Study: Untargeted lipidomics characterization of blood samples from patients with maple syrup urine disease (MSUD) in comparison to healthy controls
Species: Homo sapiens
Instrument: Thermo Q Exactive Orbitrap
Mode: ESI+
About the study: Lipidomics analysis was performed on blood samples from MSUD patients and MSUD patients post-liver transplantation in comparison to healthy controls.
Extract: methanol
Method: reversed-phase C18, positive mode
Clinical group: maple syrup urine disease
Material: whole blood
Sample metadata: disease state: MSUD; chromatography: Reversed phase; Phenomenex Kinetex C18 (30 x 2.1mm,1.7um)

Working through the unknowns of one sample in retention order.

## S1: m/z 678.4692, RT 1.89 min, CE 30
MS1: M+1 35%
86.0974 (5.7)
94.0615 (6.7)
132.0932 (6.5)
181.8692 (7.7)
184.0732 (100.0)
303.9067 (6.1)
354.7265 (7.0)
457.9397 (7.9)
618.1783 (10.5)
Likely formula C35H68NO9P ([M+H]+, ion C35H69NO9P+). Class: Glycerophospholipids. A better scan would help confirm this.
Annotated peaks: m/z 184.0732 C5H15NO4P+ | m/z 86.0974 C5H12N+

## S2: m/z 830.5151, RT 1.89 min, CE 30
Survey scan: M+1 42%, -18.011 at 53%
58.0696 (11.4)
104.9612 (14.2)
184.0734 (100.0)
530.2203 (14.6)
Tentative composition C41H78NNaO12P+. Another ion of the same compound would help confirm this.

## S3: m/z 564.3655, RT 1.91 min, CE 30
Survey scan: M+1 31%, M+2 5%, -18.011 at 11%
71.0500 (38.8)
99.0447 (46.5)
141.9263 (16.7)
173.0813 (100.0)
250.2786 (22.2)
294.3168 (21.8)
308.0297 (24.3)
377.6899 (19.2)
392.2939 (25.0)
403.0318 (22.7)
Tentative composition C28H55NO8P+.
Annotated peaks: m/z 392.2939 C20H43NO4P+ | m/z 294.3168 C20H40N+ | m/z 173.0813 C8H13O4+ | m/z 99.0447 C5H7O2+ | m/z 71.0500 C4H7O+

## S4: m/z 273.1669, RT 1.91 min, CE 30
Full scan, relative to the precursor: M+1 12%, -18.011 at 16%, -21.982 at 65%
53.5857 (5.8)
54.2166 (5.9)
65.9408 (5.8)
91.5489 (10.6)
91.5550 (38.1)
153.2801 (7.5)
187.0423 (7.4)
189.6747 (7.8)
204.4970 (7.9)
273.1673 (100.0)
Tentative composition C12H26NaO5+. Another ion of the same compound would help confirm this.

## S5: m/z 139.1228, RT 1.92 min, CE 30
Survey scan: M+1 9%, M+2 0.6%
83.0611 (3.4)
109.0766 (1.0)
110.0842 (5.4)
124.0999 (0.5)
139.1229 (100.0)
Likely formula C8H14N2 ([M+H]+, ion C8H15N2+).
Annotated peaks: m/z 139.1229 C8H15N2+ (precursor) | m/z 109.0766 C6H9N2+ | m/z 83.0611 C4H7N2+

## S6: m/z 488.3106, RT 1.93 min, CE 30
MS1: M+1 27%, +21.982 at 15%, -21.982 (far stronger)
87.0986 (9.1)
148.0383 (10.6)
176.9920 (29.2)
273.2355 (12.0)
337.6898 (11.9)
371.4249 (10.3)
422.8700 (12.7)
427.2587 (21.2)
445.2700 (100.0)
Likely formula C23H48NO6P ([M+Na]+, ion C23H48NNaO6P+).
Annotated peaks: m/z 445.2700 C21H43NaO6P+ | m/z 427.2587 C21H41NaO5P+

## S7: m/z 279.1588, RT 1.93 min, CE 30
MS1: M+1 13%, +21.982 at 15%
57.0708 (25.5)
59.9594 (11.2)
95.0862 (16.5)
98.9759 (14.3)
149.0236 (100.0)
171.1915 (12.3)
Tentatively Dibutyl phthalate, CCCCOC(=O)c1ccccc1C(=O)OCCCC or a related isomer (C16H22O4, [M+H]+).
Ranked candidates for C16H22O4 [M+H]+: Dibutyl phthalate, CCCCOC(=O)c1ccccc1C(=O)OCCCC: 56% | Diisobutyl phthalate, CC(C)COC(=O)c1ccccc1C(=O)OCC(C)C: 11% | MEHP, CCCCC(CC)COC(=O)c1ccccc1C(=O)O: 4% | Octyl hydrogen phthalate, CCCCCCCCOC(=O)c1ccccc1C(=O)O: 3% | not listed: 26%
Annotated peaks: m/z 149.0236 C8H5O3+ | m/z 95.0862 C7H11+ | m/z 57.0708 C4H9+

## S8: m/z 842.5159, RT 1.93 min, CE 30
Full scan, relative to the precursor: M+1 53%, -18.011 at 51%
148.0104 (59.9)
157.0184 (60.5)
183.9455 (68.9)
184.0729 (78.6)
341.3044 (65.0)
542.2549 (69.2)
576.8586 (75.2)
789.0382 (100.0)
Tentative composition C44H77NO12P+. Another ion of the same compound would help confirm this. Some main peaks are unassigned, so the spectrum may be mixed.

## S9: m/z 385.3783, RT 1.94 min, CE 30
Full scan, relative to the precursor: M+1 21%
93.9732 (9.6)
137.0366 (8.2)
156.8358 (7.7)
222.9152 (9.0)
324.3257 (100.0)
Tentative composition C23H49N2O2+. A better scan would help confirm this.

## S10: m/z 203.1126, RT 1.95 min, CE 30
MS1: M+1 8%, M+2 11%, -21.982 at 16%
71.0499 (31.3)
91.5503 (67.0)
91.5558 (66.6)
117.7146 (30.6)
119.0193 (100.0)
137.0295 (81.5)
Likely magnesium adduct ion: MgC8H19O4+. A better scan would help confirm this.

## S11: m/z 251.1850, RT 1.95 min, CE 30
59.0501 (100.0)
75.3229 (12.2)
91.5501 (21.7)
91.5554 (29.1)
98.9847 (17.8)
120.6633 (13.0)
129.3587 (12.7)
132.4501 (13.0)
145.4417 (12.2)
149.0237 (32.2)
Tentative composition C12H27O5+. A better scan would help confirm this. Some main peaks are unassigned, so the spectrum may be mixed. The spectrum may be mixed.

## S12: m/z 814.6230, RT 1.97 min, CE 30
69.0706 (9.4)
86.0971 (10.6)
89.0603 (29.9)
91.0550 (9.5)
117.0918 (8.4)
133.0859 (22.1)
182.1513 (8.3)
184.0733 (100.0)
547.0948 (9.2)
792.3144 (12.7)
Unknown. The spectrum may be mixed.

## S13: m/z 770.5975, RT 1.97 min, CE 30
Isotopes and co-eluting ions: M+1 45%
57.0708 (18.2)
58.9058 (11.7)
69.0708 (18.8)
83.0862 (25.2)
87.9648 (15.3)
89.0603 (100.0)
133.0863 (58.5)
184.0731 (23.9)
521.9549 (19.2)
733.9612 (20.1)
No annotation.

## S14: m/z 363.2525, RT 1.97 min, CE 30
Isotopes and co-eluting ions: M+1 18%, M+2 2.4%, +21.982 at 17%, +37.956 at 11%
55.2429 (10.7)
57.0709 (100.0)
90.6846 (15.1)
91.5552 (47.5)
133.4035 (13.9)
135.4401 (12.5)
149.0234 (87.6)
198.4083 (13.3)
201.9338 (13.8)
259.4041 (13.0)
[M+H]+ of C22H34O4; probably Diheptyl phthalate, CCCCCCCOC(=O)c1ccccc1C(=O)OCCCCCCC or a near isomer. Class: Benzene and substituted derivatives.
Ranked candidates for C22H34O4 [M+H]+: Diisoheptyl phthalate, CC(C)CCCCOC(=O)c1ccccc1C(=O)OCCCCC(C)C: 30% | Diheptyl phthalate, CCCCCCCOC(=O)c1ccccc1C(=O)OCCCCCCC: 16% | not listed: 54%
Annotated peaks: m/z 149.0234 C8H5O3+ | m/z 57.0709 C4H9+

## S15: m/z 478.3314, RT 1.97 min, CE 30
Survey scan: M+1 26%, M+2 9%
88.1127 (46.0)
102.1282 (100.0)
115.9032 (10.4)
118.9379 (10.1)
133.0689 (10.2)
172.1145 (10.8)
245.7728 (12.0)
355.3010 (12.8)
Candidate ion formulas, none certain: C31H44NO3+ 0.38.

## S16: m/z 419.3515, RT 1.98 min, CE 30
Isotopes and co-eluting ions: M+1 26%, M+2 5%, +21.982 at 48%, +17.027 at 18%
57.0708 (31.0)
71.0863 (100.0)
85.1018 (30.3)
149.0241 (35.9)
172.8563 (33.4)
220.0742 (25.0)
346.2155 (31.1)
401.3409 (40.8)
Ion formula C27H47O3+; adduct and structure open. A better scan would help confirm this.

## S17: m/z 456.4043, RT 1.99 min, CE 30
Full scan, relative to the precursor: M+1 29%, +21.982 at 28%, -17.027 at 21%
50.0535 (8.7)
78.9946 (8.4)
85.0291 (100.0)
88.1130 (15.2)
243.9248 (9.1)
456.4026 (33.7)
Tentative composition C27H54NO4+.
Annotated peaks: m/z 456.4026 C27H54NO4+ (precursor) | m/z 88.1130 C5H14N+ | m/z 85.0291 C4H5O2+

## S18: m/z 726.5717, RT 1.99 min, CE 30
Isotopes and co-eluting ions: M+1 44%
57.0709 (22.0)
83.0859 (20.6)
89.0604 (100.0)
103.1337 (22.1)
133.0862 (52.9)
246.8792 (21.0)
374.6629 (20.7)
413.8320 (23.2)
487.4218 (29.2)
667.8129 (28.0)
Likely formula C38H76O11 ([M+NH4]+, ion C38H80NO11+).
Ranked candidates for C38H76O11 [M+NH4]+: CCCCCCCCC=CCCCCCCCCOCCOCCOCCOCCOCCOCCOCCOCCOCCOCCO: 39% | CCCCCCCCCCCCCCCCCCOCCOCCOCCOC=COCCOCCOCCOCCOCCOCCO: 5% | not listed: 56%
Annotated peaks: m/z 83.0859 C6H11+ | m/z 57.0709 C4H9+

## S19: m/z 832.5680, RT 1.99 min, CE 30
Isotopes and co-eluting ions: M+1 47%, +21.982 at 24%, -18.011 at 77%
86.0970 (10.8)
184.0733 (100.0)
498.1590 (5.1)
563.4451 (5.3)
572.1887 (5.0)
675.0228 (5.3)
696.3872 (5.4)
Likely formula C44H82NO11P ([M+H]+, ion C44H83NO11P+).
Ranked candidates for C44H82NO11P [M+H]+: p-isopgf2-pc, CCCCCCCCCCCCCCCC(=O)OCC(COP(=O)([O-])OCC[N+](C)(C)C)OC(=O)CCCC=CCC1C(O)CC(O)C1C=CC(O)CCCCC: 30% | CCCCCCCCCCCCCCCCOCC(COP(=O)([O-])OCC[N+](C)(C)C)OC(=O)CCCC=CCC1C2CC(OO2)C1C=CC(CCCCC)OO: 4% | CCC=CCC(O)C=CC1OC(O)CC(O)C1CC=CCCCC(=O)OC(COCCCCCCCCCCCCCCCC)COP(=O)([O-])OCC[N+](C)(C)C: 4% | not listed: 62%
Annotated peaks: m/z 563.4451 C31H64O6P+ | m/z 184.0733 C5H15NO4P+ | m/z 86.0970 C5H12N+

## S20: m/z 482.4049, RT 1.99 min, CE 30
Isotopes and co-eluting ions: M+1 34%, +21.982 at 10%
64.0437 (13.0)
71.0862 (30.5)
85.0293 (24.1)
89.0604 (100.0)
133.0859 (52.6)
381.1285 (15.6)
Tentatively CCCCCCCCCCCCCOCCOCCOCCOCCOCCOCCO or a related isomer (C25H52O7, [M+NH4]+).
Ranked candidates for C25H52O7 [M+NH4]+: CCCCCCCCCCCCCOCCOCCOCCOCCOCCOCCO: 30% | CC(C)CCCCCCCCCCOCCOCCOCCOCCOCCOCCO: 4% | not listed: 66%
Annotated peaks: m/z 85.0293 C4H5O2+ | m/z 71.0862 C5H11+

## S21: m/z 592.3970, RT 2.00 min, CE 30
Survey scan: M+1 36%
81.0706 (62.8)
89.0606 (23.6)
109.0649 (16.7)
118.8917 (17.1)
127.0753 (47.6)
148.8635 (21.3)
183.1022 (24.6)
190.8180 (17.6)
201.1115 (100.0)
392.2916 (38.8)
Tentative composition C30H59NO8P+. A better scan would help confirm this.

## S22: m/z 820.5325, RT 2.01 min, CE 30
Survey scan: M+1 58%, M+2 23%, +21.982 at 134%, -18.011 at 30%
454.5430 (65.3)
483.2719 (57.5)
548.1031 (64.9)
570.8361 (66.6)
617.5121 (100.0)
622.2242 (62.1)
Tentative composition C42H79NO12P+. A better scan would help confirm this.

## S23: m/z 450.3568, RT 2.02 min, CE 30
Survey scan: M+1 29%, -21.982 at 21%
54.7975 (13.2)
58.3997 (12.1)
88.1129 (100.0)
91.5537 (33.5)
Tentative composition C27H48NO4+. A better scan would help confirm this.
Annotated peaks: m/z 88.1129 C5H14N+

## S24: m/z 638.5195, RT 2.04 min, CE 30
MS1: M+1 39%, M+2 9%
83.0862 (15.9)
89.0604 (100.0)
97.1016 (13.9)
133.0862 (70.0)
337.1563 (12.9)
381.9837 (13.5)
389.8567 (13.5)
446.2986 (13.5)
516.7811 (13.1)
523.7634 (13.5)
Tentative composition C34H72NO9+. A better scan would help confirm this.
Annotated peaks: m/z 97.1016 C7H13+ | m/z 83.0862 C6H11+

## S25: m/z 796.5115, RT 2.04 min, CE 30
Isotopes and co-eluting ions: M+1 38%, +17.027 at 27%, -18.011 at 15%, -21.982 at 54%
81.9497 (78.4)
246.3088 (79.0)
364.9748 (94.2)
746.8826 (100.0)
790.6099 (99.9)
Tentative composition C43H75NO10P+. A better scan would help confirm this. Some main peaks are unassigned, so the spectrum may be mixed.

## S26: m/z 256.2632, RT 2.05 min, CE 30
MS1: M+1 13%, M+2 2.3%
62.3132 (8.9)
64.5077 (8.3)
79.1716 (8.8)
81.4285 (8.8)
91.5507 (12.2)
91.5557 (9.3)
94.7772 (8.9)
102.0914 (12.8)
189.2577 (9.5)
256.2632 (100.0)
Ion formula C16H34NO+; adduct and structure open. A better scan would help confirm this.

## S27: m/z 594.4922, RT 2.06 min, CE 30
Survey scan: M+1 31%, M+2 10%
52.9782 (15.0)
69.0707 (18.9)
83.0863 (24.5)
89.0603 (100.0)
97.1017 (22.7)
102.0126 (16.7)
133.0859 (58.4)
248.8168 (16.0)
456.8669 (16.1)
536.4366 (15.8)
Tentatively CCCCCCCCC=CCCCCCCCCOCCOCCOCCOCCOCCOCCOCCO or a related isomer (C32H64O8, [M+NH4]+). Class: Organooxygen compounds. A better scan would help confirm this.
Ranked candidates for C32H64O8 [M+NH4]+: CCCCCCCCC=CCCCCCCCCOCCOCCOCCOCCOCCOCCOCCO: 55% | not listed: 45%
Annotated peaks: m/z 97.1017 C7H13+ | m/z 83.0863 C6H11+ | m/z 69.0707 C5H9+

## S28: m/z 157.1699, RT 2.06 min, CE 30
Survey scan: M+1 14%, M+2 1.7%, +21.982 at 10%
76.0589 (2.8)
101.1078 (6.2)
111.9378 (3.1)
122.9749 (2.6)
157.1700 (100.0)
Tentative composition C9H21N2+.

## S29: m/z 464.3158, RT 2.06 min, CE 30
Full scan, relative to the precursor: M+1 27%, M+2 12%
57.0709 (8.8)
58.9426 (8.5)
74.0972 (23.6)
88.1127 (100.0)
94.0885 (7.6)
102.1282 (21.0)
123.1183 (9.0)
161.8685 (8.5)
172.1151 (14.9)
Candidate ion formulas, none certain: C30H42NO3+ 0.68. Under C30H42NO3+: fragment formulas: 123.1183 C9H15+, 102.1282 C6H16N+, 88.1127 C5H14N+, 74.0972 C4H12N+, 57.0709 C4H9+.

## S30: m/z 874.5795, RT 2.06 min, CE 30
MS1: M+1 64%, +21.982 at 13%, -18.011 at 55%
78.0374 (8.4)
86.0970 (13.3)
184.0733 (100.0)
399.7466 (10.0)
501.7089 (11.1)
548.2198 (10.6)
Likely formula C46H84NO12P ([M+H]+, ion C46H85NO12P+).
Ranked candidates for C46H84NO12P [M+H]+: CCCCCCCCC=CCCCCCCCC(=O)OCC(COP(=O)([O-])OCC[N+](C)(C)C)OC(=O)CCCC=CCC1C(O)CC(O)OC1C=CC(O)CCCCC: 9% | CCCCCCCCCCCCCCCCCC(=O)OCC(COP(=O)([O-])OCC[N+](C)(C)C)OC(=O)CCCC=CCC1C2CC(OO2)C1C=CC(CCCCC)OO: 3% | CCCCCCCCC=CCCCCCCCC(=O)OCC(COP(=O)([O-])OCC[N+](C)(C)C)OC(=O)CCCCC(=O)CC1C(O)CC(O)C1C=CC(O)CCCCC: 3% | not listed: 85%
Annotated peaks: m/z 184.0733 C5H15NO4P+ | m/z 86.0970 C5H12N+
